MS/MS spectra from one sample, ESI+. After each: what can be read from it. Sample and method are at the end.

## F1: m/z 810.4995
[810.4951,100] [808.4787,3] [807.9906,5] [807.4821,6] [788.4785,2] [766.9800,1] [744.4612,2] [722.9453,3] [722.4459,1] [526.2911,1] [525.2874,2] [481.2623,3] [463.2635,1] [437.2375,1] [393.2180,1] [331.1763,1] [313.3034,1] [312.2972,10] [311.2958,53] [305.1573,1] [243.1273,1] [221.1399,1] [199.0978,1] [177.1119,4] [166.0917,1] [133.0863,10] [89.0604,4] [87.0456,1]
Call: By mass alone: 89.0604 C4H9O2+. Observed at 485 s.

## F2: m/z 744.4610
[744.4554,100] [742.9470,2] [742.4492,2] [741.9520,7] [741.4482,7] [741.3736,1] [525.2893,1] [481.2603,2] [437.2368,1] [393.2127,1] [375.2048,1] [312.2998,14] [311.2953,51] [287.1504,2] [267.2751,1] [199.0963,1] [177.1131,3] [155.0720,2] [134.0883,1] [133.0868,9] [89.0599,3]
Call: By mass alone: 89.0599 C4H9O2+. Observed at 486 s.

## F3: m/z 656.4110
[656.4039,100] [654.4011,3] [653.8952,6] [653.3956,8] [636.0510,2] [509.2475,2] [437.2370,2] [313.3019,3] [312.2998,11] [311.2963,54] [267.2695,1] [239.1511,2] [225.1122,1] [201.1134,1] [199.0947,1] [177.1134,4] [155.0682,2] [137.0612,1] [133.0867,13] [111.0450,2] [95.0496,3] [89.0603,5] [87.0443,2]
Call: By mass alone: 89.0603 C4H9O2+. Observed at 488 s.

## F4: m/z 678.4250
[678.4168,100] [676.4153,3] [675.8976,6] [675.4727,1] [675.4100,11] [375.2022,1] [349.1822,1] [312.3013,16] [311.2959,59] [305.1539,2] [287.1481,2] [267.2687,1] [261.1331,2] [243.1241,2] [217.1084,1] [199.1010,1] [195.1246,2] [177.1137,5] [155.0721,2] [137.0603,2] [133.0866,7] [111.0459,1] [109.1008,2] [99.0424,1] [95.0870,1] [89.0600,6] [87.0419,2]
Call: By mass alone: 89.0600 C4H9O2+. Observed at 489 s.

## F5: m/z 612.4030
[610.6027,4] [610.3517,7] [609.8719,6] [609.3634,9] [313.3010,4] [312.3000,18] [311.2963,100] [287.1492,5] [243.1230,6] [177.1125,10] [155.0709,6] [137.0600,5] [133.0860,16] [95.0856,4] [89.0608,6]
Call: By mass alone: 155.0709 C8H11O3+. Observed at 494 s.

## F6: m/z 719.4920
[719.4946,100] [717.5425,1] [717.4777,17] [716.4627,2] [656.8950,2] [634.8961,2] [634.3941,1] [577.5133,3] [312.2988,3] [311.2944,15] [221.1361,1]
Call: Ion formula C36H72NaO12+; adduct and structure open. This ion alone may not settle the call. Observed at 498 s.

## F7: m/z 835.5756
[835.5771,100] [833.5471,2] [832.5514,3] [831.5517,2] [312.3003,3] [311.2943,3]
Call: Tentative composition C42H84NaO14+. Observed at 532 s.

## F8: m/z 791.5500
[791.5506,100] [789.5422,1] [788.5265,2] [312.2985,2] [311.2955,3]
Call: Ion formula C40H80NaO13+; adduct and structure open. This ion alone may not settle the call. Observed at 534 s.

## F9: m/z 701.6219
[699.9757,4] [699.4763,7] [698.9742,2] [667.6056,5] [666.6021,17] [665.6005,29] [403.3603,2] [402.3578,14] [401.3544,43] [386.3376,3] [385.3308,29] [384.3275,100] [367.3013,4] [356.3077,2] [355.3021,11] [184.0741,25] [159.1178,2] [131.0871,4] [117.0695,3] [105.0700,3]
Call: Losses from the precursor: 2 H2O to 665.6005. Candidate ion formulas, none certain: C44H81N2O4+ (74% of fragment height). Observed at 545 s.

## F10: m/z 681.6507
[681.6539,3] [precursor] [678.4315,3] [664.6481,8] [663.6425,10] [C42H83N2O3+ (loss of H2O)] [647.6359,11] [646.6382,50] [645.6309,96] [C42H81N2O2+ (loss of 2 H2O)] [645.5227,3] [399.3988,3] [384.3376,3] [382.3885,31] [381.3852,100] [C24H49N2O+] [365.3590,5] [364.3572,18] [C24H46NO+] [117.1418,3] [100.1134,10]
Call: Tentatively CCCCCCC(O)CCCCCCCCCCC(=O)NCCCCCCNC(=O)CCCCCCCCCCC(O)CCCCCC or a related isomer (C42H84N2O4, [M+H]+). Class: Fatty Acyls. Observed at 547 s.
Possible structures for C42H84N2O4 [M+H]+ (probability): CCCCCCC(O)CCCCCCCCCCC(=O)NCCCCCCNC(=O)CCCCCCCCCCC(O)CCCCCC, p=0.51; CCCCCCCCC(O)CCCCCCCCC(=O)NCCCCCCNC(=O)CCCCCCCCC(O)CCCCCCCC, p=0.04; none of these, p=0.45

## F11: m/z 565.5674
[565.5711,11] [precursor] [547.5606,2] [328.3389,4] [327.3345,18] [312.3213,3] [311.3139,24] [310.3112,92] [C20H40NO+] [309.3286,9] [300.3080,7] [299.3053,22] [C18H39N2O+] [283.2834,19] [282.2804,100] [C18H36NO+] [281.2947,14] [C18H37N2+]
Call: Likely N-[2-(hexadecanoylamino)ethyl]octadecanamide, CCCCCCCCCCCCCCCCCC(=O)NCCNC(=O)CCCCCCCCCCCCCCC or a close isomer (C36H72N2O2, [M+H]+). Class: Fatty Acyls. Observed at 563 s.
Possible structures for C36H72N2O2 [M+H]+ (probability): N-[2-(hexadecanoylamino)ethyl]octadecanamide, CCCCCCCCCCCCCCCCCC(=O)NCCNC(=O)CCCCCCCCCCCCCCC, p=0.73; none of these, p=0.27

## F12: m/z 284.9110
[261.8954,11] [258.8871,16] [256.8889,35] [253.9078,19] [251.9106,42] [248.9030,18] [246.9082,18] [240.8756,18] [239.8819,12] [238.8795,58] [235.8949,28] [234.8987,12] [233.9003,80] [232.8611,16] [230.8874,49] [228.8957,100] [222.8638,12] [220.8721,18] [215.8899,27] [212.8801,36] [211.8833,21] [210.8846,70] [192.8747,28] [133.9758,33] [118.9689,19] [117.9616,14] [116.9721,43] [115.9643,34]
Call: Likely inorganic or metal-containing ion. Observed at 624 s.

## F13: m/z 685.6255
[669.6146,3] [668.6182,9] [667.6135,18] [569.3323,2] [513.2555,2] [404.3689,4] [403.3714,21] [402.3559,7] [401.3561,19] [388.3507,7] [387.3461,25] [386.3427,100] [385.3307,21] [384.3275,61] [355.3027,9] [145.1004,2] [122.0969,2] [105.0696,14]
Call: Losses from the precursor: H2O to 667.6135. By mass alone: 105.0696 C8H9+. Observed at 633 s.

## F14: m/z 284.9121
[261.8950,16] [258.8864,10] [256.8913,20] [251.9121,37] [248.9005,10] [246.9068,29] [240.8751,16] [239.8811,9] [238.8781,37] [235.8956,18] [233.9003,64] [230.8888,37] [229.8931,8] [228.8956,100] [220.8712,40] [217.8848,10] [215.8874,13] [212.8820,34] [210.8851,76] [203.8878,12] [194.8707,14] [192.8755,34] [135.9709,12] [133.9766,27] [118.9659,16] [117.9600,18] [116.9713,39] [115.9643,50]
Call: Likely inorganic or metal-containing ion. Observed at 661 s.

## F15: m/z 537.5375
[537.5323,6] [precursor] [535.3260,4] [489.8066,3] [471.7993,2] [426.7966,7] [408.7889,2] [381.8016,7] [354.8157,2] [336.8040,3] [318.7949,3] [300.3095,6] [299.3065,27] [C18H39N2O+] [284.2891,2] [283.2842,22] [282.2806,100] [C18H36NO+] [281.2960,13] [C18H37N2+]
Call: Tentatively N-[2-(hexadecanoylamino)ethyl]hexadecanamide, CCCCCCCCCCCCCCCC(=O)NCCNC(=O)CCCCCCCCCCCCCCC or a related isomer (C34H68N2O2, [M+H]+). Class: Fatty Acyls. This scan alone may not settle the call. Observed at 677 s.
Possible structures for C34H68N2O2 [M+H]+ (probability): N-[2-(hexadecanoylamino)ethyl]hexadecanamide, CCCCCCCCCCCCCCCC(=O)NCCNC(=O)CCCCCCCCCCCCCCC, p=0.60; none of these, p=0.40

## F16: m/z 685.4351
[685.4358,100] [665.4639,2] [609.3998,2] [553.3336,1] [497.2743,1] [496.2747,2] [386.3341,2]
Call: Ion formula C42H63NaO4P+; adduct and structure open. This ion alone may not settle the call. Observed at 678 s.

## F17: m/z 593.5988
[593.5997,9] [precursor] [338.3444,2] [328.3415,4] [327.3387,32] [C20H43N2O+] [311.3157,24] [310.3111,100] [C20H40NO+] [310.2374,3] [309.3253,16] [C20H41N2+]
Call: Likely CCCCCCCCCCCCCCCCCC(=O)NCCNC(=O)CCCCCCCCCCCCCCCCC or a close isomer (C38H76N2O2, [M+H]+). Class: Fatty Acyls. Observed at 688 s.
Possible structures for C38H76N2O2 [M+H]+ (probability): CCCCCCCCCCCCCCCCCC(=O)NCCNC(=O)CCCCCCCCCCCCCCCCC, p=0.75; none of these, p=0.25

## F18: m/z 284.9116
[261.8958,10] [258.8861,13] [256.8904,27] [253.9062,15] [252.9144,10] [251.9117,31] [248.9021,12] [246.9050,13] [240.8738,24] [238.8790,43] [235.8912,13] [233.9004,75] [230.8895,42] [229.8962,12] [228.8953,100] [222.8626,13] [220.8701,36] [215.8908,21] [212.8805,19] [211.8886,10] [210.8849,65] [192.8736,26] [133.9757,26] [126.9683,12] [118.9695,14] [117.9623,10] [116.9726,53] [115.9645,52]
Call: Likely inorganic or metal-containing ion. Observed at 692 s.

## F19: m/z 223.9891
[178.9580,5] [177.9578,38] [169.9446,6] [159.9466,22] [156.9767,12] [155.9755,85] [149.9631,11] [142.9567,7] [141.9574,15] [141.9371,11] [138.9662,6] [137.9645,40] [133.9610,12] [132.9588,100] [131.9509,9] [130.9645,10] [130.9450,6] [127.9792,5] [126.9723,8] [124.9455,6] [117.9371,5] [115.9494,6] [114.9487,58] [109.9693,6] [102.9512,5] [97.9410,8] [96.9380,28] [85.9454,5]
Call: Likely inorganic or metal-containing ion. Observed at 727 s.

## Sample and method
Sample origin: Leptospira
Mass spectrometer: maXis
This injection: method: C18 LC-MS/MS positive mode, maXis; medium: minimal medium; strain: Paris
Study: Leptospira-media-test
